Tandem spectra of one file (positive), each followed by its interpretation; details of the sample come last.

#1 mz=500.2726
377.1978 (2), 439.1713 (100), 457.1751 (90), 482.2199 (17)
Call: The ion is C23H44NNaO7P+. This scan alone may not settle the call. Much of the strong signal is not assigned to this ion. RT 7.0 min.

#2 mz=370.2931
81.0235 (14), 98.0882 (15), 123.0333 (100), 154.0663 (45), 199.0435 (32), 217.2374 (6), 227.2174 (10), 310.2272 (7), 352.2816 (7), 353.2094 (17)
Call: Ion formula probably C21H40NO4+. RT 7.1 min.

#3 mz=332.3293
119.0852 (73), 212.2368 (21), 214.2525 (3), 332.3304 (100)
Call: [M]+ of C23H42N; probably dodecyl-[(4-ethylphenyl)methyl]-dimethylazanium, CCCCCCCCCCCC[N+](C)(C)Cc1ccc(CC)cc1 or a near isomer. Class: Benzene and substituted derivatives. RT 7.1 min.
Ranked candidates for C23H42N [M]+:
- 0.72 dodecyl-[(4-ethylphenyl)methyl]-dimethylazanium, CCCCCCCCCCCC[N+](C)(C)Cc1ccc(CC)cc1
- 0.28 not listed
Peaks:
- 332.3304: precursor
- 214.2525: C14H32N+ (loss of C9H10)
- 212.2368: C14H30N+ (loss of C9H12)
- 119.0852: C9H11+

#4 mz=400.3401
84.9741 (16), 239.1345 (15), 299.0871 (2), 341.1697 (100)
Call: Ion formula probably C23H46NO4+. Much of the strong signal is not assigned to this ion. RT 7.1 min.

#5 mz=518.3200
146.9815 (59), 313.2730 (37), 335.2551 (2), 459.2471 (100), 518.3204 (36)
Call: A weak lead: LPC 16:0, C24H50NO7P, [M+Na]+. RT 7.1 min.
Peaks:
- 518.3204: precursor
- 459.2471: C21H41NaO7P+ (loss of C3H9N)
- 313.2730: C19H37O3+
- 146.9815: C2H5NaO4P+

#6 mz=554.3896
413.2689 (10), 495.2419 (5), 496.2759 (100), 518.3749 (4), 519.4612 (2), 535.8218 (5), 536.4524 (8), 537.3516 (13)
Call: Ion formula probably C26H57N3O7P+. This scan alone may not settle the call. Much of the strong signal is not assigned to this ion. RT 7.2 min.

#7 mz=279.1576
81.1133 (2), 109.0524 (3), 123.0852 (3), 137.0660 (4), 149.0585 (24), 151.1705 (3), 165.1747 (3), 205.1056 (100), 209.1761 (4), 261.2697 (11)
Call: The ion is C16H23O4+. This scan alone may not settle the call. Much of the strong signal is not assigned to this ion. RT 7.4 min.

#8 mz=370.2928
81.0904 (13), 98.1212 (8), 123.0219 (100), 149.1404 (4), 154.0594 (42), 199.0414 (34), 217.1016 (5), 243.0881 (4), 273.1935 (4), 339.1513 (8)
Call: Ion formula probably C21H40NO4+. RT 7.6 min.

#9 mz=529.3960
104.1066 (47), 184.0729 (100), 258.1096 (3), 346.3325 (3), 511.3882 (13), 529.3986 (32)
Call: Tentative formulas, best first: C32H53N2O4+ 0.78. If right, neutral C32H52N2O4, [M+H]+. If C32H53N2O4+: peaks explained: 511.3882 C32H51N2O3+, 104.1066 C5H14NO+. RT 7.6 min.

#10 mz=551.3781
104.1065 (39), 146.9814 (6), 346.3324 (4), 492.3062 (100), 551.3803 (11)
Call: Neutral losses: C3H9N to 492.3062. By mass alone: 104.1065 C5H14NO+. Possible markers: 104.1065 (choline). RT 7.6 min.

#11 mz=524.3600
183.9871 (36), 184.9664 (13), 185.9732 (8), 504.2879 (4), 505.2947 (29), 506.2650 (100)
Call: Ion formula probably C26H53NO7P+. What was isolated is the M+2 isotope of that ion. RT 7.7 min.

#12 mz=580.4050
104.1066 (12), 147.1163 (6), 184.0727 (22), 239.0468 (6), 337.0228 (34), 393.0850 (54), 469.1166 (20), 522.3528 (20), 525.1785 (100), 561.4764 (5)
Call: Ion formula probably C28H59N3O7P+. This scan alone may not settle the call. Much of the strong signal is not assigned to this ion. RT 7.7 min.

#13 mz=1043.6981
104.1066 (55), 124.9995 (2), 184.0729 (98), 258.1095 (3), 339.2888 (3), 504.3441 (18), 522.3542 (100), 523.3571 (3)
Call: The ion is C52H105N2O14P2+. Class: Glycerophospholipids. RT 7.7 min.
Peaks:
- 184.0729: C5H15NO4P+
- 104.1066: C5H14NO+

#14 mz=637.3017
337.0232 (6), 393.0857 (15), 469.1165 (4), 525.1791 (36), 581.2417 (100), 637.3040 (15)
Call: Neutral losses: C4H8 to 581.2417. Tentative formulas, best first: C29H49O15+ 0.50. RT 7.7 min.

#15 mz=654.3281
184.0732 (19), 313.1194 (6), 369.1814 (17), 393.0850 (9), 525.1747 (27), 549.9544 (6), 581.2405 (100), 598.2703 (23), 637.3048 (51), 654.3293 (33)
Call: Ion formula probably C33H54NO8P2+. RT 7.7 min.
Ranked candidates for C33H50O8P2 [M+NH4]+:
- 0.33 CC(C)(C)c1ccc(OP2(=O)OCC3(CO2)COP(=O)(Oc2ccc(C(C)(C)C)cc2C(C)(C)C)OC3)c(C(C)(C)C)c1
- 0.67 not listed
Peaks:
- 654.3293: precursor
- 637.3048: C33H51O8P2+ (loss of NH3)
- 581.2405: C29H43O8P2+ (loss of C4H11N)
- 393.0850: C15H23O8P2+
- 369.1814: C19H30O5P+
- 313.1194: C15H22O5P+
- 184.0732: C5H15NO4P+

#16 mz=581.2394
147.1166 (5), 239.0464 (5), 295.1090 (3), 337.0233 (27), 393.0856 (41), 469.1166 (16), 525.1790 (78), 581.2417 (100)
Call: Neutral losses: C4H8 to 525.1790. By mass alone: 147.1166 C11H15+. Tentative formulas, best first: C29H43O8P2+ 0.19. RT 7.9 min.

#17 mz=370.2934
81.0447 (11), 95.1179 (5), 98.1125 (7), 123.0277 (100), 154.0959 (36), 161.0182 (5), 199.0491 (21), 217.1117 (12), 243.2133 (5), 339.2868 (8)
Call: Ion formula probably C21H40NO4+. This scan alone may not settle the call. Much of the strong signal is not assigned to this ion. RT 8.0 min.

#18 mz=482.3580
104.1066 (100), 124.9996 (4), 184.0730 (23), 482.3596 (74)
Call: Likely the lipid LPC O-16:0 (C24H52NO6P, [M+H]+). RT 8.1 min.
Peaks:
- 482.3596: precursor
- 184.0730: C5H15NO4P+
- 124.9996: C2H6O4P+
- 104.1066: C5H14NO+

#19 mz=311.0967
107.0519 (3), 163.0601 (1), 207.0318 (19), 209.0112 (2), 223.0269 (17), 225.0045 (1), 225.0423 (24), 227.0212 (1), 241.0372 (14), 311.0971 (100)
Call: Reads as siloxane background ion. RT 8.2 min.

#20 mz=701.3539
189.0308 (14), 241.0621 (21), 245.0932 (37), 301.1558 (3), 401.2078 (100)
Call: Ion formula probably C35H59O10P2+. RT 8.4 min.
Peaks:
- 401.2078: C20H34O6P+
- 245.0932: C11H18O4P+
- 241.0621: C11H14O4P+
- 189.0308: C7H10O4P+

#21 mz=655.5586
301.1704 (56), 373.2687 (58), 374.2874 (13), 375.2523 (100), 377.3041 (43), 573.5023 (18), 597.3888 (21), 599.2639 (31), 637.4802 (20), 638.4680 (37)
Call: Ion formula probably C38H75N2O6+. This scan alone may not settle the call. RT 8.8 min.

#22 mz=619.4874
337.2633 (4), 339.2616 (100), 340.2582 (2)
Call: Ion formula probably C36H68NaO6+. This scan alone may not settle the call. Much of the strong signal is not assigned to this ion. RT 8.9 min.

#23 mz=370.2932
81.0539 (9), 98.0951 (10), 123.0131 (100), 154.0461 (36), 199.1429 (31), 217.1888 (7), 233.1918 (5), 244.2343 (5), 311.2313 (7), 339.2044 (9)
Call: Ion formula probably C21H40NO4+. This scan alone may not settle the call. Much of the strong signal is not assigned to this ion. RT 8.9 min.

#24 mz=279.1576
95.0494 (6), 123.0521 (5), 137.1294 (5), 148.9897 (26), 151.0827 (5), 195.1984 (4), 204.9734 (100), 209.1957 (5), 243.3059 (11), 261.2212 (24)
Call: The ion is C16H23O4+. This scan alone may not settle the call. Much of the strong signal is not assigned to this ion. RT 8.9 min.

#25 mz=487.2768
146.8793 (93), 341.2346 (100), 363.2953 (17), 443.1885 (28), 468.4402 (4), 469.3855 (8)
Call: Ion formula probably C23H45NaO7P+. This scan alone may not settle the call. RT 9.0 min.

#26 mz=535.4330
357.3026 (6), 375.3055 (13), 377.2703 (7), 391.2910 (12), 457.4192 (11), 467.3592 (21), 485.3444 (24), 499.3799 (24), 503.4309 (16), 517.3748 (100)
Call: Ion formula probably C33H59O5+. This scan alone may not settle the call. Much of the strong signal is not assigned to this ion. RT 9.2 min.

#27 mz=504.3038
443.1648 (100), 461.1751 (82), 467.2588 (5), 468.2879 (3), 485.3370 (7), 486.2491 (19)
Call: The ion is C23H48NNaO7P+. This scan alone may not settle the call. Much of the strong signal is not assigned to this ion. RT 9.3 min.

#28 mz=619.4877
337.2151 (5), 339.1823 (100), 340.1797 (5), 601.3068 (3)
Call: Ion formula probably C36H68NaO6+. This scan alone may not settle the call. RT 9.5 min.

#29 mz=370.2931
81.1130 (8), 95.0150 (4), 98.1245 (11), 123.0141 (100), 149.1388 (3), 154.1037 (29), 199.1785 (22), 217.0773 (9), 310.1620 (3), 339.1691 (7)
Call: Ion formula probably C21H40NO4+. This scan alone may not settle the call. Much of the strong signal is not assigned to this ion. RT 9.5 min.

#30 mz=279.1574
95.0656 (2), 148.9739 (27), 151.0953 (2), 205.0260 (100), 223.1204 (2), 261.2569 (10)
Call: The ion is C16H23O4+. This scan alone may not settle the call. Much of the strong signal is not assigned to this ion. RT 9.5 min.

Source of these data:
Organism: Homo sapiens
MS platform: LTQ Velos ETD
Method: LC-MS/MS lipidomics, positive mode
Clinical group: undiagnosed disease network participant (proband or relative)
Material: blood plasma
Study: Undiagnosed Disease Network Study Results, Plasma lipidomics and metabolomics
